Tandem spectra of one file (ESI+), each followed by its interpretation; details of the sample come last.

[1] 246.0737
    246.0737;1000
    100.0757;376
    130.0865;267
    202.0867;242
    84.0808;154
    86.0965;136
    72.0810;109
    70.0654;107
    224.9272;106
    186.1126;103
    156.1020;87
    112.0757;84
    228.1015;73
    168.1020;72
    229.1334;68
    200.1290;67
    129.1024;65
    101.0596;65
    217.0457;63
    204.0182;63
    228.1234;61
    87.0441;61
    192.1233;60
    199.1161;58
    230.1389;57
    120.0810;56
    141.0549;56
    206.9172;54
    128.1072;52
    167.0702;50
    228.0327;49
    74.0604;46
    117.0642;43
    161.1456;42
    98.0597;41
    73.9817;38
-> The ion is C11H13NNaO4+. Another ion of the same compound would help confirm this. Elutes at 1.3 min.

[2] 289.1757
    130.0865;1000 <C6H12NO2+ loss of C7H13NO3>
    144.1384;350 <C8H18NO+ loss of C5H7NO4>
    289.1756;213 <C13H25N2O5+ precursor>
    84.0808;198 <C5H10N+>
    72.0810;190 <C4H10N+>
    130.0502;174 <C5H8NO3+ loss of C8H17NO2>
    172.0969;155 <C8H14NO3+ loss of C5H11NO2>
    90.9766;121
    112.0759;119 <C6H10NO+ loss of C7H15NO4>
    118.0864;106 <C5H12NO2+ loss of C8H13NO3>
    84.0444;79 <C4H6NO+>
    184.0970;78 <C9H14NO3+ loss of C4H11NO2>
    131.0898;61
    273.1239;58
    248.9006;58
    237.9080;55
    126.0915;54 <C7H12NO+ loss of C6H13NO4>
    86.0965;54 <C5H12N+>
    244.0961;54
    144.0661;48 <C6H10NO3+ loss of C7H15NO2>
    88.0393;48 <C3H6NO2+>
    100.0757;47 <C5H10NO+ loss of C8H15NO4>
    70.0652;46 <C4H8N+>
    220.9053;45
    101.0598;43 <C5H9O2+ loss of C8H16N2O3>
    225.1230;42 <C11H17N2O3+ loss of C2H8O2>
    278.1312;40
    271.1291;39
    220.9344;35
    85.0648;34
    142.9608;34
    138.0919;33
    138.0484;33
    129.1026;31
    156.1025;31
-> Ion C13H25N2O5+, likely [M+H]+ of C13H24N2O5; structure open. Class: Carboxylic acids and derivatives. Elutes at 1.3 min.

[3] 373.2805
    129.1024;1000 <C6H13N2O+>
    84.0808;576 <C5H10N+>
    86.0965;260 <C5H12N+>
    373.2805;164 <C18H37N4O4+ precursor>
    197.1650;141 <C11H21N2O+ loss of C7H16N2O3>
    130.1059;82
    242.1862;80 <C12H24N3O2+ loss of C6H13NO2>
    70.0654;70 <C4H8N+>
    72.0810;64 <C4H10N+>
    101.1073;49 <C5H13N2+>
    132.1022;44 <C6H14NO2+>
    147.0766;41 <C5H11N2O3+>
    245.1850;38
    85.0843;37
    225.1599;37
    146.0924;31
-> Ion C18H37N4O4+, likely [M+H]+ of C18H36N4O4; structure open. Elutes at 1.3 min.
Chance of each structure for C18H36N4O4 [M+H]+: 8% Lys-Leu-Leu, CC(C)CC(NC(=O)C(CC(C)C)NC(=O)C(N)CCCCN)C(=O)O; 4% Lys-Leu-Ile, CCC(C)C(NC(=O)C(CC(C)C)NC(=O)C(N)CCCCN)C(=O)O; 4% Lys-Ile-Leu, CCC(C)C(NC(=O)C(N)CCCCN)C(=O)NC(CC(C)C)C(=O)O; 4% Lys-Ile-Ile, CCC(C)C(NC(=O)C(NC(=O)C(N)CCCCN)C(C)CC)C(=O)O; 80% none of these

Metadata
Source: Homo sapiens
Instrument: Q Exactive
Study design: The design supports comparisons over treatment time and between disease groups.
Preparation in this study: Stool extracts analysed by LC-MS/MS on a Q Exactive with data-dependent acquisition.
Time: week 4
Clinical group: Crohn's disease
Material: feces
Study: Untargeted Metabolomics Samples UCSD
Accession: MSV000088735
